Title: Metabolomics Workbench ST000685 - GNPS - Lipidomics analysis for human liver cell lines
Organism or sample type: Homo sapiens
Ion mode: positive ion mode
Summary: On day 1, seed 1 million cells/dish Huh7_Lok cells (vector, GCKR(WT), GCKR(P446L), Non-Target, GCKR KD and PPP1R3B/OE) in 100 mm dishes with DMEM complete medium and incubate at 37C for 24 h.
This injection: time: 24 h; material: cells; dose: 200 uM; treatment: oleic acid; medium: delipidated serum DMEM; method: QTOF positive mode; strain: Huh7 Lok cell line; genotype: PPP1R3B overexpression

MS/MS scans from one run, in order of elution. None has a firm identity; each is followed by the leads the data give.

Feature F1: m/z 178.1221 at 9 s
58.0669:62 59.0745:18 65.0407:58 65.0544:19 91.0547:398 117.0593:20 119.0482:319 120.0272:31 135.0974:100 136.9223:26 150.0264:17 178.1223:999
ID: Ion formula probably C11H16NO+. This scan alone may not settle the call.
Peak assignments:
- 91.0547: C7H7+ (loss of C4H9NO)
- 119.0482: C8H7O+ (loss of C3H9N)
- 178.1223: C11H16NO+ precursor
Possible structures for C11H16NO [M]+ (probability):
- trimethyl-(2-oxo-1-phenylethyl)azanium, C[N+](C)(C)C(C=O)c1ccccc1: 0.07
- (4-formylphenyl)methyl-trimethylazanium, C[N+](C)(C)Cc1ccc(C=O)cc1: 0.07
- trimethyl(phenacyl)azanium, C[N+](C)(C)CC(=O)c1ccccc1: 0.05
- none of these: 0.81

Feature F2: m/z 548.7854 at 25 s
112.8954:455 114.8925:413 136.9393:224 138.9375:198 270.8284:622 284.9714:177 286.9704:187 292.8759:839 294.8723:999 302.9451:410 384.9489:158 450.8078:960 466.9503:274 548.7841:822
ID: Likely inorganic or metal-containing ion.

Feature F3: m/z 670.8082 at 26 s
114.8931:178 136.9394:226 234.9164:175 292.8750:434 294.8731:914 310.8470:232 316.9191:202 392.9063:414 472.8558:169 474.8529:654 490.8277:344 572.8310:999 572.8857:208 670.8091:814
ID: Likely inorganic or metal-containing ion.

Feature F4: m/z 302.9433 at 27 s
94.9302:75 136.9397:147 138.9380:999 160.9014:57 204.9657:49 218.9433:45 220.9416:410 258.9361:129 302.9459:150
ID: Likely inorganic or metal-containing ion.

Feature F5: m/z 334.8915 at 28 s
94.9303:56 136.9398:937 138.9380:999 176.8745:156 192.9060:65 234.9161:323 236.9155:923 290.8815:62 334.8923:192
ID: Likely inorganic or metal-containing ion.

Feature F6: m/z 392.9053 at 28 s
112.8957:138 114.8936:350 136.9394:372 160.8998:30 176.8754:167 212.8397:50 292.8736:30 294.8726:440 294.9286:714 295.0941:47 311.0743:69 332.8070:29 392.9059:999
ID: Likely inorganic or metal-containing ion.

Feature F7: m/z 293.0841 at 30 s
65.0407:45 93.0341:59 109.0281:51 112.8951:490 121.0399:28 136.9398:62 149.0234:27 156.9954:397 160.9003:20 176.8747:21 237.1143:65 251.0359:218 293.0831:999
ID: Losses from the precursor: C3H6 to 251.0359. By mass alone: 93.0341 C6H5O+.

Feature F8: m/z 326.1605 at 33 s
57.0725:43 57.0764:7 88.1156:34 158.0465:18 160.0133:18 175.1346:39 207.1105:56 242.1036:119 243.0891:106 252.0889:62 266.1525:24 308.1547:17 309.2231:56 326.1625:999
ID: Ion formula probably C17H20N5O2+. This scan alone may not settle the call.
Peak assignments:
- 158.0465: C7H4N5+
- 175.1346: C12H17N+•
- 207.1105: C9H13N5O+•
- 242.1036: C12H12N5O+ (loss of C5H8O)
- 266.1525: C16H18N4+•
- 326.1625: C17H20N5O2+ precursor

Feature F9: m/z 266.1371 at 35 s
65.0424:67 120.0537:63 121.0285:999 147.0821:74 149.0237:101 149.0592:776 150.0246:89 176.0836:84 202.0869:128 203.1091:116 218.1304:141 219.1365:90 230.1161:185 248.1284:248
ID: Losses from the precursor: 2 H2O to 230.1161. Formula candidates: C14H20NO4+, score 0.86. If right, neutral C14H19NO4, [M+H]+. Assuming C14H20NO4+: fragment formulas: 248.1284 C14H18NO3+, 230.1161 C14H16NO2+, 202.0869 C12H12NO2+, 149.0592 C9H9O2+, 149.0237 C8H5O3+, 121.0285 C7H5O2+.

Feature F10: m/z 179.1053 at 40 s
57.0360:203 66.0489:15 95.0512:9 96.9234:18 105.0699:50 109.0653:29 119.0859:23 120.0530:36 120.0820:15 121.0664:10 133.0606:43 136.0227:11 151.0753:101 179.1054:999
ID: By mass alone: 119.0859 C9H11+, 109.0653 C7H9O+, 105.0699 C8H9+.

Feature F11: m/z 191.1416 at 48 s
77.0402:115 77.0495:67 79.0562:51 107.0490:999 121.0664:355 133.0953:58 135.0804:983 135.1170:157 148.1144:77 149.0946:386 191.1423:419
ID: Ion C13H19O+, likely [M+H]+ of C13H18O; structure open. This scan alone may not settle the call.
Peak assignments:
- 107.0490: C7H7O+ (loss of C6H12)
- 135.0804: C9H11O+ (loss of C4H8)
- 135.1170: C10H15+ (loss of C3H4O)
- 191.1423: C13H19O+ precursor

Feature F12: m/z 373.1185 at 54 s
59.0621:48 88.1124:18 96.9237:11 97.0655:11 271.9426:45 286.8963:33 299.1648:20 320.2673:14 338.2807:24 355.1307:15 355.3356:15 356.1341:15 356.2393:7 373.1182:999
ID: By mass alone: 97.0655 C6H9O+, 88.1124 C5H14N+.

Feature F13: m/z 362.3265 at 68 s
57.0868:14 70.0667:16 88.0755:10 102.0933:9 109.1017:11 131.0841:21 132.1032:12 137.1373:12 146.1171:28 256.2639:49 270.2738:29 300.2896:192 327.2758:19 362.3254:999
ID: Tentatively CCCCCCCCCCCCN(CCOCCO)CCOCCO or a related isomer (C20H43NO4, [M+H]+).
Peak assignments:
- 88.0755: C4H10NO+
- 109.1017: C8H13+
- 146.1171: C7H16NO2+
- 256.2639: C16H34NO+
- 300.2896: C18H38NO2+ (loss of C2H6O2)
- 362.3254: C20H44NO4+ precursor
Possible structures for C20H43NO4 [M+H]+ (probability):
- CCCCCCCCCCCCN(CCOCCO)CCOCCO: 0.59
- none of these: 0.41

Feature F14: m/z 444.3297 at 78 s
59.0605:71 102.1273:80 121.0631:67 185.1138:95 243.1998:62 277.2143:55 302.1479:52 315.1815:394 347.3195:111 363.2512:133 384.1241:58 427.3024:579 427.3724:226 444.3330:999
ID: Ion formula probably C24H46NO6+. This spectrum alone may not be enough to confirm it.
Peak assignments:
- 315.1815: C16H27O6+
- 347.3195: C23H41NO+•
- 363.2512: C22H35O4+ (loss of C2H11NO2)
- 427.3024: C24H43O6+ (loss of NH3)
- 444.3330: C24H46NO6+ precursor
Possible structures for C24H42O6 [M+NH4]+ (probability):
- CC(C)(C)CC(C)(C)c1ccc(OCCOCCOCCOCCOCCO)cc1: 0.39
- none of these: 0.61

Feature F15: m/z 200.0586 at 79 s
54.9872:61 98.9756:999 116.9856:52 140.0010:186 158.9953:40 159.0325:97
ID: Probably not a sample metabolite as such: calcium adduct ion, CaC7H14NO3+.

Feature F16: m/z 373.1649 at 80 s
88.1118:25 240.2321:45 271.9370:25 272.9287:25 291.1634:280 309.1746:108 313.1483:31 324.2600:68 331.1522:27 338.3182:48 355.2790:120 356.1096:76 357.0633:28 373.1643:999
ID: By mass alone: 88.1118 C5H14N+.

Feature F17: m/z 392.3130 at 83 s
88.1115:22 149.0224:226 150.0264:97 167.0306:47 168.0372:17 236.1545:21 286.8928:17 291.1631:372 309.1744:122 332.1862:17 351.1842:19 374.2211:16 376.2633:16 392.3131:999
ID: Ion formula C22H43NNaO3+; adduct and structure open. Another ion of the same compound would help confirm this.

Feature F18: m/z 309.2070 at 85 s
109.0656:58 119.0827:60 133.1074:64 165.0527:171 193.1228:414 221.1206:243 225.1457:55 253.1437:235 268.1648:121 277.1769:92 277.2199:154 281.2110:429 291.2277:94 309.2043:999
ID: Ion formula C18H29O4+; adduct and structure open. This scan alone may not settle the call.
Peak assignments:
- 109.0656: C7H9O+
- 193.1228: C12H17O2+
- 253.1437: C14H21O4+ (loss of C4H8)
- 268.1648: C15H24O4+•
- 281.2110: C17H29O3+ (loss of CO)
- 309.2043: C18H29O4+ precursor

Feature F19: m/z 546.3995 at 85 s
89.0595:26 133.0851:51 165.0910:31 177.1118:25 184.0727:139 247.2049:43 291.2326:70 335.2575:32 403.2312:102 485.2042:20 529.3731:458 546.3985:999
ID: Losses from the precursor: NH3 to 529.3731. By mass alone: 89.0595 C4H9O2+.

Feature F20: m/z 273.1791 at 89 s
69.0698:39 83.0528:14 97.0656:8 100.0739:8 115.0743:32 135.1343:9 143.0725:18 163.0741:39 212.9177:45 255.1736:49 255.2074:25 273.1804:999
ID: By mass alone: 69.0698 C5H9+.

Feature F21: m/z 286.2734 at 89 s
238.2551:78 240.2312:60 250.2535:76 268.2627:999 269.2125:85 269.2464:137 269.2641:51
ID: Ion formula C17H36NO2+; adduct and structure open. This scan alone may not settle the call.
Peak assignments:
- 240.2312: C15H30NO+ (loss of C2H6O)
- 250.2535: C17H32N+ (loss of 2 H2O)
- 268.2627: C17H34NO+ (loss of H2O)
- 269.2464: C17H33O2+ (loss of NH3)

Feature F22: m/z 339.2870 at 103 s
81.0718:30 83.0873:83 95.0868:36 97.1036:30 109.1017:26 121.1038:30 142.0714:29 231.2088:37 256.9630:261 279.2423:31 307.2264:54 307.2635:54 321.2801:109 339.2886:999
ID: Ion formula probably C21H39O3+. This scan alone may not settle the call.

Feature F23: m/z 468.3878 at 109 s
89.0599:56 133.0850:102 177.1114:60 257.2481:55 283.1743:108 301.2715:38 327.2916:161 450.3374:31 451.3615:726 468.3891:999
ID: Ion C24H54NO7+, likely [M+NH4]+ of C24H50O7; structure open. Likely class: Organooxygen compounds. This scan alone may not settle the call.
Peak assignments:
- 257.2481: C16H33O2+
- 283.1743: C12H27O7+
- 451.3615: C24H51O7+ (loss of NH3)
- 468.3891: C24H54NO7+ precursor
Possible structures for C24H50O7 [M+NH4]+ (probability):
- Hexaethylene glycol monododecyl ether, CCCCCCCCCCCCOCCOCCOCCOCCOCCOCCO: 0.43
- none of these: 0.57

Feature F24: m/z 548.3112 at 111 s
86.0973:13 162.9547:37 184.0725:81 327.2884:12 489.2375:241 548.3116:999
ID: Losses from the precursor: C3H9N to 489.2375. By mass alone: 86.0973 C5H12N+.

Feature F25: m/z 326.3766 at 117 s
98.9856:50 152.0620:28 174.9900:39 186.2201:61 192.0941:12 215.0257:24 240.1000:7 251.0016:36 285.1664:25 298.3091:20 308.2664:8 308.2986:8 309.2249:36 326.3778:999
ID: Tentatively Didecyl-dimethylammonium, CCCCCCCCCC[N+](C)(C)CCCCCCCCCC or a related isomer (C22H48N, [M]+).

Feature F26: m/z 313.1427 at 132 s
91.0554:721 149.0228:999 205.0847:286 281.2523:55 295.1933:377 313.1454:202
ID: Likely Benzyl butyl phthalate, CCCCOC(=O)c1ccccc1C(=O)OCc1ccccc1 or a close isomer (C19H20O4, [M+H]+). Likely class: Benzene and substituted derivatives. This scan alone may not settle the call.
Peak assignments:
- 149.0228: C8H5O3+
- 205.0847: C12H13O3+
- 313.1454: C19H21O4+ precursor
Possible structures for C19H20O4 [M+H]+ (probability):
- Benzyl butyl phthalate, CCCCOC(=O)c1ccccc1C(=O)OCc1ccccc1: 0.77
- none of these: 0.23

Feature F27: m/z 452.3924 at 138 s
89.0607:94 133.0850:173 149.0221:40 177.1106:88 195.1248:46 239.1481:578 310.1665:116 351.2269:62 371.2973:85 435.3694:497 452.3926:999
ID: Tentatively CCCCCCCCCCCCCCOCCOCCOCCOCCOCCO or a related isomer (C24H50O6, [M+NH4]+).
Peak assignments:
- 239.1481: C10H23O6+
- 435.3694: C24H51O6+ (loss of NH3)
- 452.3926: C24H54NO6+ precursor
Possible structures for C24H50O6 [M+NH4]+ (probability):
- CCCCCCCCCCCCCCOCCOCCOCCOCCOCCO: 0.43
- CCCCCCCCCCCCC(C)OCCOCCOCCOCCOCCO (in silico): 0.05
- none of these: 0.52

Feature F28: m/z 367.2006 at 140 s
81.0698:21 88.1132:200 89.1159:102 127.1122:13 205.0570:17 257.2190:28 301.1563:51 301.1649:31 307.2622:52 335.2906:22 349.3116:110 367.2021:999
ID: By mass alone: 127.1122 C8H15O+, 81.0698 C6H9+.

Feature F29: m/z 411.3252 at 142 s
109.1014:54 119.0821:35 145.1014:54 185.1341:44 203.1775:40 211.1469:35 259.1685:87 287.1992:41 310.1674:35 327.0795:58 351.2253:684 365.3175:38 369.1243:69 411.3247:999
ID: Ion formula probably C28H43O2+.
